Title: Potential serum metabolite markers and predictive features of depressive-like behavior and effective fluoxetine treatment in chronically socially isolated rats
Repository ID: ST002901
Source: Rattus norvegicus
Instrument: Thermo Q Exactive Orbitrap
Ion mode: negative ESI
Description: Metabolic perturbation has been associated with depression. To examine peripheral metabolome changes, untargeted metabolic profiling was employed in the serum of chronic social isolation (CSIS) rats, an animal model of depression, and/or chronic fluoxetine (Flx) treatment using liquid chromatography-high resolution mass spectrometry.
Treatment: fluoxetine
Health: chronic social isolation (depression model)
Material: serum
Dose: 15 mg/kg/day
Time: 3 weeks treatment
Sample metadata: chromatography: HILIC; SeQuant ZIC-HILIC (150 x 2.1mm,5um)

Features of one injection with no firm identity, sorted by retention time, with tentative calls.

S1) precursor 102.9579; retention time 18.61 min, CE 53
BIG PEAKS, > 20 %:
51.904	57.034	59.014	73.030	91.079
Formula: undetermined. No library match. The spectrum may be mixed.

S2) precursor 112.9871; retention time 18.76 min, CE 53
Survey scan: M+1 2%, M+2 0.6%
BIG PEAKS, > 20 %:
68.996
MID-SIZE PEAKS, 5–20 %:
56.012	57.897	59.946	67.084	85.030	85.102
Formula: undetermined. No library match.

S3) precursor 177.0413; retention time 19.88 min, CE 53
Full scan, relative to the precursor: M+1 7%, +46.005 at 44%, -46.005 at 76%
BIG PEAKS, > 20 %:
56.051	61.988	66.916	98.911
Tentative composition C7H5N4O2-. Much of the strong signal is not assigned to this ion.

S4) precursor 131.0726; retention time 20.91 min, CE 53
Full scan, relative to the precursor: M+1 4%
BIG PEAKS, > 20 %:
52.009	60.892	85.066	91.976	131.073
Tentative composition C6H11O3-.

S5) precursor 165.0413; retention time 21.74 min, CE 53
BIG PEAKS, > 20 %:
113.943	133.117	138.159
Tentative composition C6H5N4O2-. Much of the strong signal is not assigned to this ion. The spectrum may be mixed.

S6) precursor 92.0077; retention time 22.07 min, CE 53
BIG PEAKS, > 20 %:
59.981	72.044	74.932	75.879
Likely inorganic or metal-containing ion. The spectrum may be mixed.

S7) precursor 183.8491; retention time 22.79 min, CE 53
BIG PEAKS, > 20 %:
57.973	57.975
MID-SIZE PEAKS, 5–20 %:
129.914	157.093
Likely inorganic or metal-containing ion.

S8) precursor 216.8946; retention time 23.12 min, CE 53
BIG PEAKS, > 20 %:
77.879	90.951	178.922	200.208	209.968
Likely inorganic or metal-containing ion.
